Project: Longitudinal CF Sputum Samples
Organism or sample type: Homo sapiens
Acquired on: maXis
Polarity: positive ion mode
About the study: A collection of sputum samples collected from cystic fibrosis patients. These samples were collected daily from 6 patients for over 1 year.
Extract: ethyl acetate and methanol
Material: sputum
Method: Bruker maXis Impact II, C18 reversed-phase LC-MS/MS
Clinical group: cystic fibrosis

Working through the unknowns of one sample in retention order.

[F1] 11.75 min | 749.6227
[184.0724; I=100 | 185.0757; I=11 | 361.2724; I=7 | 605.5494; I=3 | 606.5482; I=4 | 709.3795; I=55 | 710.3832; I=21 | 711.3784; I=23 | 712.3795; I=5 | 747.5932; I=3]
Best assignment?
Ion formula probably C42H87NO7P+. The selected precursor is its M+1 isotope peak.

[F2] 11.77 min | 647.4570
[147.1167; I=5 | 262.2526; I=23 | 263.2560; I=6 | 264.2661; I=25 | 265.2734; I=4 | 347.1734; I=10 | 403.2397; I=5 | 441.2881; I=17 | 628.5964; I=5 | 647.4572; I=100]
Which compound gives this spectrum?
Ion formula C42H64O3P+; adduct and structure open. This scan alone may not settle the call.

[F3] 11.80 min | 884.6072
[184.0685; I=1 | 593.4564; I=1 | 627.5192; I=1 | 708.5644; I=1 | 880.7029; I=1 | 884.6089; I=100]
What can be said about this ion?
Ion formula probably C46H87NNaO13+. This ion alone may not settle the call.

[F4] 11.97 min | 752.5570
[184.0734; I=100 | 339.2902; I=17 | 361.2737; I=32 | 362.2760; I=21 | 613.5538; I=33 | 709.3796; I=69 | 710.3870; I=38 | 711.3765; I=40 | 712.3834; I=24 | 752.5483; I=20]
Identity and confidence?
Ion formula C41H80NNaO7P+; adduct and structure open. This ion alone may not settle the call.

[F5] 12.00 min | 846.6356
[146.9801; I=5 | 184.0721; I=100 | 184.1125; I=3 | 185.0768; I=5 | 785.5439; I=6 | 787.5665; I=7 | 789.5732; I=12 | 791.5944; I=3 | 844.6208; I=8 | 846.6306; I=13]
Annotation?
Ion C50H89NO7P+, likely [M+H]+ of C50H88NO7P; structure open. This scan alone may not settle the call. (p = 0.80)

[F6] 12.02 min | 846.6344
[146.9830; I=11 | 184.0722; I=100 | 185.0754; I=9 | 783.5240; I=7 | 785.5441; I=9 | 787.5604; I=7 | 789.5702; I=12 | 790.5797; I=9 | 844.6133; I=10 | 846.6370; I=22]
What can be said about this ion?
A weak lead: PC O-42:7, C50H88NO7P, [M+H]+. This scan alone may not settle the call. (p = 0.69).
Peak formulas, by exact mass: 146.9830 C4H4O4P+; 787.5604 C47H80O7P+ loss of C3H9N; 846.6370 C50H89NO7P+ (precursor)

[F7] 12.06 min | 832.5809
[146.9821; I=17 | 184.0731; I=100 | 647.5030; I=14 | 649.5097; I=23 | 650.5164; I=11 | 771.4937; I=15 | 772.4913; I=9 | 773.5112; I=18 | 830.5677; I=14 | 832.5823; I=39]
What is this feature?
Ion C48H83NO8P+, likely [M+H]+ of C48H82NO8P; structure open. Likely class: Glycerophospholipids. (p = 0.89).
Peak formulas, by exact mass: 647.5030 C43H67O4+; 773.5112 C45H74O8P+ loss of C3H9N; 832.5823 C48H83NO8P+ (precursor)

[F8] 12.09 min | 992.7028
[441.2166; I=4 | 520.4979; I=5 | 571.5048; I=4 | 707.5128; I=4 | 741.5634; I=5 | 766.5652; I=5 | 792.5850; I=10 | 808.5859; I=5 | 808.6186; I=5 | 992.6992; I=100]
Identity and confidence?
Ion formula probably C54H99NNaO13+. This ion alone may not settle the call. (p = 0.78).
Peak formulas, by exact mass: 741.5634 C44H78NaO7+; 766.5652 C40H80NO12+; 808.5859 C44H83NNaO10+; 992.6992 C54H99NNaO13+ (precursor)

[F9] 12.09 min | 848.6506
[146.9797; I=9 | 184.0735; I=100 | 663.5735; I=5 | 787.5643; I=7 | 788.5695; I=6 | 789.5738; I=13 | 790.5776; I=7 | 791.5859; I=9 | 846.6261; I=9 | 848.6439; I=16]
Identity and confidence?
A weak lead: PC O-42:6, C50H90NO7P, [M+H]+. This scan alone may not settle the call. (p = 0.69)

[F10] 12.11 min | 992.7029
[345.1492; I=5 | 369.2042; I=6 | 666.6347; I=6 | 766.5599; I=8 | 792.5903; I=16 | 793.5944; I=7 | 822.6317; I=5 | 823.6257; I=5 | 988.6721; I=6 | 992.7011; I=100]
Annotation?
Ion formula probably C54H99NNaO13+. This ion alone may not settle the call. (p = 0.83).
Peak formulas, by exact mass: 369.2042 C23H29O4+; 992.7011 C54H99NNaO13+ (precursor)

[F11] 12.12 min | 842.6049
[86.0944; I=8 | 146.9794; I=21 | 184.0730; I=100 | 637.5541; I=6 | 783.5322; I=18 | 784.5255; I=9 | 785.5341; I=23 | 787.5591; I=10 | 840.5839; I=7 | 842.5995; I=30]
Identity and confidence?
Ion formula probably C48H86NNaO7P+. This ion alone may not settle the call. (p = 0.80).
Peak formulas, by exact mass: 637.5541 C43H73O3+; 784.5255 C44H76NNaO7P+ loss of C4H10; 842.5995 C48H86NNaO7P+ (precursor)

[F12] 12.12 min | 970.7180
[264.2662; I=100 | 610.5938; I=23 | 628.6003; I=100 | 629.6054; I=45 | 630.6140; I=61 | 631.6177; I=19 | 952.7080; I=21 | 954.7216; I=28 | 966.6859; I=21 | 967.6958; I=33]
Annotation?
Ion formula C54H100NO13+; adduct and structure open.

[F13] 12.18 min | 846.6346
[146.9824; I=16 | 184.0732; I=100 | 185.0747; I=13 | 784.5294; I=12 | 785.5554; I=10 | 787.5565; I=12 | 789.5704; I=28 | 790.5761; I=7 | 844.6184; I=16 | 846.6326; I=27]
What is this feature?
Likely the lipid PC O-42:7 (C50H88NO7P, [M+H]+).

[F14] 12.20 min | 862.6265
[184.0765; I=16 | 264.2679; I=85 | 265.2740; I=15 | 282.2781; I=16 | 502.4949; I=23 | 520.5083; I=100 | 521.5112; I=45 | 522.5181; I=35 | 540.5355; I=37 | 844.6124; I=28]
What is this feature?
A weak lead: Hex2Cer 34:1;O2, C46H87NO13, [M+H]+. (p = 0.60).
Peak formulas, by exact mass: 264.2679 C18H34N+; 282.2781 C18H36NO+; 502.4949 C34H64NO+; 520.5083 C34H66NO2+; 540.5355 C34H70NO3+; 844.6124 C46H86NO12+ loss of H2O

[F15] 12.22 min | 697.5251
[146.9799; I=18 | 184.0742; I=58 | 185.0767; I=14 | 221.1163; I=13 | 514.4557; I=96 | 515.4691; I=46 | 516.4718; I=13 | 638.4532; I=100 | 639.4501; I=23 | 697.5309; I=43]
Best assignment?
Ion formula probably C37H75N2NaO6P+. This scan alone may not settle the call.

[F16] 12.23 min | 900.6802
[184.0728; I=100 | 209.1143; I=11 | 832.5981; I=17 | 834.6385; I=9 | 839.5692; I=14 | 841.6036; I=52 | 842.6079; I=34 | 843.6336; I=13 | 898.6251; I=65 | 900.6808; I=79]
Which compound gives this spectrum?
Ion formula probably C52H96NNaO7P+. This ion alone may not settle the call. (p = 0.83).
Peak formulas, by exact mass: 209.1143 C10H18NaO3+; 841.6036 C49H87NaO7P+ loss of C3H9N; 900.6808 C52H96NNaO7P+ (precursor)

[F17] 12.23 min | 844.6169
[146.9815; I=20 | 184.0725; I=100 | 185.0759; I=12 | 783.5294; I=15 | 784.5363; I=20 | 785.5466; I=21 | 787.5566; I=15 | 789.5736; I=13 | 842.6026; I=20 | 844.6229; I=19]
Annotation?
Ion formula probably C48H88NNaO7P+. (p = 0.52).
Peak formulas, by exact mass: 146.9815 C2H5NaO4P+; 787.5566 C45H81NaO7P+ loss of C3H7N; 789.5736 C45H83NaO7P+ loss of C3H5N; 844.6229 C48H88NNaO7P+ (precursor)

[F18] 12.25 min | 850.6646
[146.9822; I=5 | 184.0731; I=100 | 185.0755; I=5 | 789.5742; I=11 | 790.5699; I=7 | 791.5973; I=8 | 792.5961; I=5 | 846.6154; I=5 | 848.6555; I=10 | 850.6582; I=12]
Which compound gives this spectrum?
Ion C50H93NO7P+, likely [M+H]+ of C50H92NO7P; structure open. Likely class: Glycerophospholipids. This scan alone may not settle the call. (p = 0.93)

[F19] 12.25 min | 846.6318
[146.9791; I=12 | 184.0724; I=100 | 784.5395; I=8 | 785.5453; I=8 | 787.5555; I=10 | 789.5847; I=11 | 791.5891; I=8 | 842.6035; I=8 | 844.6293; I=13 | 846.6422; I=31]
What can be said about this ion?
A weak lead: PC O-42:7, C50H88NO7P, [M+H]+. This scan alone may not settle the call. (p = 0.69)

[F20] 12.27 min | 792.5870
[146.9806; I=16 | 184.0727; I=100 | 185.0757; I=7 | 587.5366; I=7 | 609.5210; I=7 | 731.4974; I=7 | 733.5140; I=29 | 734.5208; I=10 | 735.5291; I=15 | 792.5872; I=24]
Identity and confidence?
Ion formula C46H83NO7P+; adduct and structure open. Likely class: Glycerophospholipids. This scan alone may not settle the call. (p = 0.96).
Peak formulas, by exact mass: 587.5366 C39H71O3+; 733.5140 C43H74O7P+ loss of C3H9N; 734.5208 C43H75O7P+•; 735.5291 C43H76O7P+ loss of C3H7N; 792.5872 C46H83NO7P+ (precursor)

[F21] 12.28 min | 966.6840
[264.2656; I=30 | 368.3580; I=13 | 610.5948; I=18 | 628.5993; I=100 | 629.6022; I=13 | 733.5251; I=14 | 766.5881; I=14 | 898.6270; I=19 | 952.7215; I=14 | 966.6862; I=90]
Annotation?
Ion formula probably C54H96NO13+. This scan alone may not settle the call.

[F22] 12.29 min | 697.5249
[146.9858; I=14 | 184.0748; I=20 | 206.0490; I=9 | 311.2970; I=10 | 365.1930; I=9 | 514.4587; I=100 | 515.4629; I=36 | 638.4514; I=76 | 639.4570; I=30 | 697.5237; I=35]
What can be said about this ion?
Likely the lipid SM 32:1;O2 (C37H75N2O6P, [M+Na]+). (p = 0.87).
Peak formulas, by exact mass: 638.4514 C34H66NNaO6P+ loss of C3H9N; 697.5237 C37H75N2NaO6P+ (precursor)

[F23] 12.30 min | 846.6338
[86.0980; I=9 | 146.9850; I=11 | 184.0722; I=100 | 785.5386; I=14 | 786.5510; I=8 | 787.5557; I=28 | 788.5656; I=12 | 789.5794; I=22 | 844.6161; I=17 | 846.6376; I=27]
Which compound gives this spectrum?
Likely the lipid PC O-42:7 (C50H88NO7P, [M+H]+).

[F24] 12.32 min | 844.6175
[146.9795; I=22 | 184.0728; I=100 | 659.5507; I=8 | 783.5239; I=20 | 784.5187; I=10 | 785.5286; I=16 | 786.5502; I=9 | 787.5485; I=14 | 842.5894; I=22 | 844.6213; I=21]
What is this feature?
Ion formula probably C50H87NO7P+. This scan alone may not settle the call. (p = 0.68).
Peak formulas, by exact mass: 787.5485 C46H78NO7P+•; 844.6213 C50H87NO7P+ (precursor)

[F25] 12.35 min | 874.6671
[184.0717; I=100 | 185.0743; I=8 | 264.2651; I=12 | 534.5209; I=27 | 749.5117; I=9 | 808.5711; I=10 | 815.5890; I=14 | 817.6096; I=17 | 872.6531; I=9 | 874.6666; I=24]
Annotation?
Likely the lipid PC O-44:7 (C52H92NO7P, [M+H]+). (p = 0.75).
Peak formulas, by exact mass: 534.5209 C35H68NO2+; 817.6096 C49H86O7P+ loss of C3H7N; 874.6666 C52H93NO7P+ (precursor)

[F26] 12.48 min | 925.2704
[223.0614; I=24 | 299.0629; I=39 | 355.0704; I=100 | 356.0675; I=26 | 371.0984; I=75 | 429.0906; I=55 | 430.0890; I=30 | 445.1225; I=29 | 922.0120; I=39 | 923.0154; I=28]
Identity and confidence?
Reads as siloxane background ion. (p = 0.95)

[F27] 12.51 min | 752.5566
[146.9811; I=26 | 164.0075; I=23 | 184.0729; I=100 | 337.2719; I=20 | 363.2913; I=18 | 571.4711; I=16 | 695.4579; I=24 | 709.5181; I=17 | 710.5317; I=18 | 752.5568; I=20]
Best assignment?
Ion formula probably C43H79NO7P+.
Peak formulas, by exact mass: 337.2719 C21H37O3+; 363.2913 C26H37N+•; 571.4711 C37H63O4+; 752.5568 C43H79NO7P+ (precursor)

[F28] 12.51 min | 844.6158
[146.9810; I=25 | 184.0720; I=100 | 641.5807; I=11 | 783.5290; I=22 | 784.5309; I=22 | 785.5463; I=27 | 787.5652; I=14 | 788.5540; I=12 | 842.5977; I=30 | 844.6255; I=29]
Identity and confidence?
Ion formula probably C50H87NO7P+. This scan alone may not settle the call.

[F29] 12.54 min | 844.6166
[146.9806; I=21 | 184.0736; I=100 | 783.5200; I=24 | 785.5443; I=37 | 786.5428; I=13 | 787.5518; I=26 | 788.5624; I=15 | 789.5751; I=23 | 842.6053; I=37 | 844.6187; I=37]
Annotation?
Ion formula probably C50H87NO7P+. This scan alone may not settle the call. (p = 0.69).
Peak formulas, by exact mass: 785.5443 C47H78O7P+ loss of C3H9N; 786.5428 C46H77NO7P+ loss of C4H10; 787.5518 C46H78NO7P+•; 789.5751 C47H82O7P+ loss of C3H5N; 844.6187 C50H87NO7P+ (precursor)

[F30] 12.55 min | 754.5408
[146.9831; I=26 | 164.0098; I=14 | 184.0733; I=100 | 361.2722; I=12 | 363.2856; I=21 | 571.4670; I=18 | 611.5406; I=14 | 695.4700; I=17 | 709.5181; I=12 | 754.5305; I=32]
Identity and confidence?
Precursor loses CH3NO to 709.5181.

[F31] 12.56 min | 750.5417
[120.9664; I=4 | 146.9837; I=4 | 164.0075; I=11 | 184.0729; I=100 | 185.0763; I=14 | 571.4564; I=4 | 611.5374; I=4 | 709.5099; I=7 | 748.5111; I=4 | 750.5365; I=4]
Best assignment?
Ion formula probably C43H77NO7P+.
Peak formulas, by exact mass: 146.9837 C4H4O4P+; 611.5374 C41H71O3+; 750.5365 C43H77NO7P+ (precursor)

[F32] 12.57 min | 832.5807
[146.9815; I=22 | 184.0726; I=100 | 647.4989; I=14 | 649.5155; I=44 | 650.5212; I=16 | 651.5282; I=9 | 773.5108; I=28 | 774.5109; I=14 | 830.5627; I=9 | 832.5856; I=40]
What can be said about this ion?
Ion formula probably C46H84NNaO8P+. Likely class: Glycerophospholipids. (p = 0.61).
Peak formulas, by exact mass: 146.9815 C2H5NaO4P+; 832.5856 C46H84NNaO8P+ (precursor)

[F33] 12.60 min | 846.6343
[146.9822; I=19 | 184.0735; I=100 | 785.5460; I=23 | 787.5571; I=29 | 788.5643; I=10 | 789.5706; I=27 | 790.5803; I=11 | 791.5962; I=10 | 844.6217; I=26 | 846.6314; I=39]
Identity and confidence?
Ion C50H89NO7P+, likely [M+H]+ of C50H88NO7P; structure open.

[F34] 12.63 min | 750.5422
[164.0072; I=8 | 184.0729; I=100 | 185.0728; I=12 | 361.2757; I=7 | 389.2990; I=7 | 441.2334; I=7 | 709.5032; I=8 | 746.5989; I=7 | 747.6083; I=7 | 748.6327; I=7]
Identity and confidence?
Ion C43H77NO7P+, likely [M+H]+ of C43H76NO7P; structure open. Likely class: Glycerophospholipids. (p = 0.75)
